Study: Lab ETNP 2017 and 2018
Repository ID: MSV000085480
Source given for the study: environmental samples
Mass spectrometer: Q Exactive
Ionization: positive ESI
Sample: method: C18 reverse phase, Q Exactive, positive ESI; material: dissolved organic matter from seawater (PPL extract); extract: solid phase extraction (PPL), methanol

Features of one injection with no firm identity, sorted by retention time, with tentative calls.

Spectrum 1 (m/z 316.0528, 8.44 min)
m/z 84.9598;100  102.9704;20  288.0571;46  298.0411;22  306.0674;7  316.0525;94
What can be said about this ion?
Neutral losses: H2O to 298.0411, CO to 288.0571.

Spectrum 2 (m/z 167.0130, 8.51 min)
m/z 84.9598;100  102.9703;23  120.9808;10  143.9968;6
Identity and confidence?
Likely inorganic or metal-containing ion. (p = 0.80)

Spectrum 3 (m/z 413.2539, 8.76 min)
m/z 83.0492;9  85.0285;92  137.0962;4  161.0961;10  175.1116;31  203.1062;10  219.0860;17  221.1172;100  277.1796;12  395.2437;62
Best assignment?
Ion C22H37O7+, likely [M+H]+ of C22H36O7; structure open. (p = 0.79).
Peak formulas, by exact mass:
m/z 83.0492 C5H7O+
m/z 85.0285 C4H5O2+
m/z 137.0962 C9H13O+
m/z 161.0961 C11H13O+
m/z 175.1116 C12H15O+
m/z 203.1062 C13H15O2+
m/z 219.0860 C9H15O6+
m/z 221.1172 C13H17O3+
m/z 277.1796 C17H25O3+
m/z 395.2437 C22H35O6+ (H2O lost)

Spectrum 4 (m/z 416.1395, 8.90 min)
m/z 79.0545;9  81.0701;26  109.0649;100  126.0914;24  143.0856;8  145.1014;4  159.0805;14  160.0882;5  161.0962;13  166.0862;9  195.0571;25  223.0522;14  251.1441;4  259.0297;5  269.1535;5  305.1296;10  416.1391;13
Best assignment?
Tentative composition C20H28Cl2NO4+. (p = 0.62).
Peak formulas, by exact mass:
m/z 79.0545 C6H7+
m/z 81.0701 C6H9+
m/z 109.0649 C7H9O+
m/z 126.0914 C7H12NO+
m/z 143.0856 C11H11+
m/z 145.1014 C11H13+
m/z 159.0805 C11H11O+
m/z 160.0882 C8H15ClN+
m/z 161.0962 C11H13O+
m/z 166.0862 C9H12NO2+
m/z 195.0571 C11H12ClO+
m/z 223.0522 C12H12ClO2+
m/z 259.0297 C12H13Cl2O2+
m/z 269.1535 C18H21O2+
m/z 305.1296 C18H22ClO2+
m/z 416.1391 C20H28Cl2NO4+ (precursor)

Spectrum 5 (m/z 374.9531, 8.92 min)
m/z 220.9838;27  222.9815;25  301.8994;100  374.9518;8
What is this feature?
Candidate ion formulas, none certain: C16H9BrClN2O2+ (score 0.87, explains 87%). If right, neutral C16H8BrClN2O2, [M+H]+.

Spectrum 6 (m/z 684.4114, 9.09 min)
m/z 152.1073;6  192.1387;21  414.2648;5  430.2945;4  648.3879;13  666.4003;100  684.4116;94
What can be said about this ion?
Neutral losses: H2O to 666.4003. Candidate ion formulas, none certain: C39H58NO9+ (score 0.86, explains 90%). If right, neutral C39H57NO9, [M+H]+. Assuming C39H58NO9+: main product ions: 666.4003 C39H56NO8+, 648.3879 C39H54NO7+, 430.2945 C26H40NO4+, 414.2648 C25H36NO4+, 192.1387 C12H18NO+, 152.1073 C9H14NO+.

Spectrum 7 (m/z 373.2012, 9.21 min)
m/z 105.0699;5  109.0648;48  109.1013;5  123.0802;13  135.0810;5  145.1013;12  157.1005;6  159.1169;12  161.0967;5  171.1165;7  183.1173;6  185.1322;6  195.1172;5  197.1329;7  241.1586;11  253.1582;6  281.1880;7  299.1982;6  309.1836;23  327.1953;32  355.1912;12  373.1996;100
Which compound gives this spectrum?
Ion C22H29O5+, likely [M+H]+ of C22H28O5; structure open. (p = 0.85).
Peak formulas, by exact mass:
m/z 105.0699 C8H9+
m/z 109.0648 C7H9O+
m/z 109.1013 C8H13+
m/z 123.0802 C8H11O+
m/z 135.0810 C9H11O+
m/z 145.1013 C11H13+
m/z 157.1005 C12H13+
m/z 159.1169 C12H15+
m/z 161.0967 C11H13O+
m/z 171.1165 C13H15+
m/z 183.1173 C14H15+
m/z 185.1322 C14H17+
m/z 195.1172 C15H15+
m/z 197.1329 C15H17+
m/z 241.1586 C17H21O+
m/z 253.1582 C18H21O+
m/z 327.1953 C21H27O3+ (CH2O2 lost)
m/z 355.1912 C22H27O4+ (H2O lost)
m/z 373.1996 C22H29O5+ (precursor)

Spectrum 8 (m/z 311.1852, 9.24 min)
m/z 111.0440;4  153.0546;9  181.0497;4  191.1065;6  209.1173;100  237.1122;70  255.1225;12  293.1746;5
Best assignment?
Ion C17H27O5+, likely [M+H]+ of C17H26O5; structure open. (p = 0.83).
Peak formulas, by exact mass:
m/z 111.0440 C6H7O2+
m/z 153.0546 C8H9O3+
m/z 181.0497 C9H9O4+
m/z 191.1065 C12H15O2+
m/z 209.1173 C12H17O3+
m/z 237.1122 C13H17O4+ (C4H10O lost)
m/z 255.1225 C13H19O5+ (C4H8 lost)
m/z 293.1746 C17H25O4+ (H2O lost)

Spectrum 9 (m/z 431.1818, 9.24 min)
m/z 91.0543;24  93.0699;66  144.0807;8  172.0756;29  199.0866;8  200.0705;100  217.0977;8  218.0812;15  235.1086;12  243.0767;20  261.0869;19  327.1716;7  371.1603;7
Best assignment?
Candidate ion formulas, none certain: C22H27N2O7+ (score 0.65, explains 100%). If right, neutral C22H26N2O7, [M+H]+. Assuming C22H27N2O7+: assigned ions: 371.1603 C20H23N2O5+, 327.1716 C19H23N2O3+, 261.0869 C13H13N2O4+, 243.0767 C13H11N2O3+, 235.1086 C12H15N2O3+, 218.0812 C12H12NO3+, 217.0977 C12H13N2O2+, 200.0705 C12H10NO2+, 199.0866 C12H11N2O+, 172.0756 C11H10NO+, 144.0807 C10H10N+, 93.0699 C7H9+, 91.0543 C7H7+.

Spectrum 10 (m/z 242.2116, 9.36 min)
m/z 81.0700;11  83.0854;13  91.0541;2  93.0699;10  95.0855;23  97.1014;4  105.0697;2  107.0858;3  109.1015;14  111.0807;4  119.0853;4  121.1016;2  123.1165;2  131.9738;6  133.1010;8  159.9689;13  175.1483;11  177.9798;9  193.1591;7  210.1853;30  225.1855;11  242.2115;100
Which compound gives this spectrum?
Ion C14H28NO2+, likely [M+H]+ of C14H27NO2; structure open. (p = 0.82).
Peak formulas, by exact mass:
m/z 81.0700 C6H9+
m/z 83.0854 C6H11+
m/z 91.0541 C7H7+
m/z 93.0699 C7H9+
m/z 95.0855 C7H11+
m/z 97.1014 C7H13+
m/z 105.0697 C8H9+
m/z 107.0858 C8H11+
m/z 109.1015 C8H13+
m/z 111.0807 C7H11O+
m/z 119.0853 C9H11+
m/z 121.1016 C9H13+
m/z 123.1165 C9H15+
m/z 133.1010 C10H13+
m/z 175.1483 C13H19+ (CH9NO2 lost)
m/z 193.1591 C13H21O+ (CH7NO lost)
m/z 210.1853 C13H24NO+ (CH4O lost)
m/z 225.1855 C14H25O2+ (NH3 lost)
m/z 242.2115 C14H28NO2+ (precursor)
Ranked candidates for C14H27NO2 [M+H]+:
methyl (Z)-13-aminotridec-8-enoate, COC(=O)CCCCCCC=CCCCCN 0.44
methyl 2-[1-(aminomethyl)-4-tert-butylcyclohexyl]acetate, COC(=O)CC1(CN)CCC(C(C)(C)C)CC1 0.05
not listed 0.51

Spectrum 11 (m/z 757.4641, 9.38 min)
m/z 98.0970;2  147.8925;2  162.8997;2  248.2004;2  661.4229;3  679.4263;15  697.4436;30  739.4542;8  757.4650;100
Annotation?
Ion C42H65N2O10+, likely [M+H]+ of C42H64N2O10; structure open. (p = 0.74).
Peak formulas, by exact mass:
m/z 98.0970 C6H12N+
m/z 248.2004 C16H26NO+
m/z 661.4229 C40H57N2O6+ (C2H8O4 lost)
m/z 697.4436 C40H61N2O8+ (C2H4O2 lost)
m/z 739.4542 C42H63N2O9+ (H2O lost)
m/z 757.4650 C42H65N2O10+ (precursor)
Ranked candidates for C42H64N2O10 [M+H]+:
CNCCNCC1(O)C2OC(=O)C=C2C2C(CC3(O)C2(C)CCC2C3(O)CC3CC(C(C)C4CCCC4)CCC4C(O)CCC2(C=O)C34OC(C)=O)C1O (in silico) 0.05
CNCCNCC1(O)C2OC(=O)C=C2C2C(CC3(OC(C)=O)C2(C)CCC2C3(O)CC3CC(C(C)C4CCCC4)CCC4C(O)CCC2(C=O)C34O)C1O (in silico) 0.03
CNCCNCC1(O)C2OC(=O)C=C2C2C(CC3(O)C2(C)CCC2C3(O)CC3CC(C(C)C4CCCC4)CCC4C(OC(C)=O)CCC2(C=O)C34O)C1O (in silico) 0.03
not listed 0.89

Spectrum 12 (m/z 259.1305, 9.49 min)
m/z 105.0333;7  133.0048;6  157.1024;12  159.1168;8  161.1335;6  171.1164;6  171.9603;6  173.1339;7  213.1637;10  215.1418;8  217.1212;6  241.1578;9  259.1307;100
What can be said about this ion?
Composition C14H20NaO3+; not identified further. Another ion of the same compound would help confirm this.

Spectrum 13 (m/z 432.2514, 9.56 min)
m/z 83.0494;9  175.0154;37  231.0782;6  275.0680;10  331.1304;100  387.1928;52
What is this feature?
Neutral losses: C2H7N to 387.1928. Candidate ion formulas, none certain: C21H39NO6P+ (score 0.57, explains 100%). Assuming C21H39NO6P+: main product ions: 387.1928 C19H32O6P+, 331.1304 C15H24O6P+, 275.0680 C11H16O6P+, 231.0782 C10H16O4P+, 175.0154 C6H8O4P+, 83.0494 C5H7O+.

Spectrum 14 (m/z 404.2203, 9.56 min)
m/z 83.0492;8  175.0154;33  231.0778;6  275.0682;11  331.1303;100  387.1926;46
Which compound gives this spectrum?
Likely metal adduct ion. (p = 0.57)

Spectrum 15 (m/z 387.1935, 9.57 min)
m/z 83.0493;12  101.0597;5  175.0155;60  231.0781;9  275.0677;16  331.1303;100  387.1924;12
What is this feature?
Tentative composition C21H27N2O5+.

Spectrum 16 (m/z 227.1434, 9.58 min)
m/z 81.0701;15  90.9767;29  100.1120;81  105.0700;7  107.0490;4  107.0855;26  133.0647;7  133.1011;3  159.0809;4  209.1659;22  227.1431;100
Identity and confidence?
Composition C16H19O+; not identified further. A better scan would help confirm this.

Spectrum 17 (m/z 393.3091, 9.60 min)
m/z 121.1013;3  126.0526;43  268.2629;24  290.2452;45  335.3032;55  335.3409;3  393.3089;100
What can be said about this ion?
[M+Na]+ of C21H42N2O3; probably Myristamidopropyl betaine, CCCCCCCCCCCCCC(=O)NCCC[N+](C)(C)CC(=O)[O-] or a near isomer. (p = 0.74).
Peak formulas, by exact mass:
m/z 121.1013 C9H13+
m/z 126.0526 C4H9NNaO2+
m/z 268.2629 C17H34NO+
m/z 290.2452 C17H33NNaO+
m/z 335.3032 C19H40N2NaO+ (C2H2O2 lost)
m/z 393.3089 C21H42N2NaO3+ (precursor)
Ranked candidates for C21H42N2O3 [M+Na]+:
Myristamidopropyl betaine, CCCCCCCCCCCCCC(=O)NCCC[N+](C)(C)CC(=O)[O-] 0.74
not listed 0.26

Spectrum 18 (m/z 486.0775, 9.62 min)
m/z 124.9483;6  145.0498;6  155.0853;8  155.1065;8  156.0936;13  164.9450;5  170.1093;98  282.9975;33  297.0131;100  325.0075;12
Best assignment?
Neutral losses: C8H13NO5 to 282.9975. Candidate ion formulas, none certain: C17H22NNaO12P+ (score 0.74, explains 90%); C12H26NO15P2+ (score 0.18, explains 90%). If right, neutral C17H22NO12P, [M+Na]+. Assuming C17H22NNaO12P+: fragments: 325.0075 C11H11NaO8P+, 297.0131 C10H11NaO7P+, 282.9975 C9H9NaO7P+, 155.1065 C9H15O2+, 155.0853 C12H11+, 145.0498 C6H9O4+.

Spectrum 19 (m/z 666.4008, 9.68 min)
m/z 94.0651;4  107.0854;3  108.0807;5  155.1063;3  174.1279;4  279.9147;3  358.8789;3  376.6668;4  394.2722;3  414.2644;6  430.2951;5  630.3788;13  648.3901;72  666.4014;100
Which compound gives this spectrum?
Tentative composition C39H56NO8+. (p = 0.72).
Peak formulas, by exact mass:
m/z 94.0651 C6H8N+
m/z 107.0854 C8H11+
m/z 108.0807 C7H10N+
m/z 155.1063 C9H15O2+
m/z 174.1279 C12H16N+
m/z 414.2644 C25H36NO4+
m/z 430.2951 C26H40NO4+
m/z 630.3788 C39H52NO6+ (2 H2O lost)
m/z 648.3901 C39H54NO7+ (H2O lost)
m/z 666.4014 C39H56NO8+ (precursor)

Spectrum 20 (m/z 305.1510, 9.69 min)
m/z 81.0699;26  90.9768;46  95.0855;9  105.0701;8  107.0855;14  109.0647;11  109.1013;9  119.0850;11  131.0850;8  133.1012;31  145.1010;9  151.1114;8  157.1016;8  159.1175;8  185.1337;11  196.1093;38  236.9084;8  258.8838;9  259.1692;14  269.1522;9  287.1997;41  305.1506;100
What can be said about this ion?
Composition C19H22NaO2+; not identified further. Another ion of the same compound would help confirm this.

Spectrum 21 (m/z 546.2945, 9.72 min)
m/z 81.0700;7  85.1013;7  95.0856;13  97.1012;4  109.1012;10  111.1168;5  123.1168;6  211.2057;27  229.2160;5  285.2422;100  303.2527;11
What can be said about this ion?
A weak lead: SQMG 14:0, C23H44O11S, [M+NH4]+. (p = 0.67).
Peak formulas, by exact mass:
m/z 81.0700 C6H9+
m/z 85.1013 C6H13+
m/z 95.0856 C7H11+
m/z 97.1012 C7H13+
m/z 109.1012 C8H13+
m/z 111.1168 C8H15+
m/z 123.1168 C9H15+
m/z 211.2057 C14H27O+
m/z 229.2160 C14H29O2+
m/z 285.2422 C17H33O3+
m/z 303.2527 C17H35O4+

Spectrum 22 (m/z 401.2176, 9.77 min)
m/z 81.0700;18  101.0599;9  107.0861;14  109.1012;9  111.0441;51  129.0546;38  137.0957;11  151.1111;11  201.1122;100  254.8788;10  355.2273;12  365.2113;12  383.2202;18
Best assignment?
The ion at 201.1122 would be the monomer if this is a proton-bound dimer. Candidate ion formulas, none certain: C20H33O8+ (score 0.73, explains 70%). If right, neutral C20H32O8, [M+H]+. Assuming C20H33O8+: fragments: 201.1122 C10H17O4+, 151.1111 C10H15O+, 137.0957 C9H13O+, 129.0546 C6H9O3+, 111.0441 C6H7O2+, 109.1012 C8H13+, 107.0861 C8H11+, 101.0599 C5H9O2+, 81.0700 C6H9+.
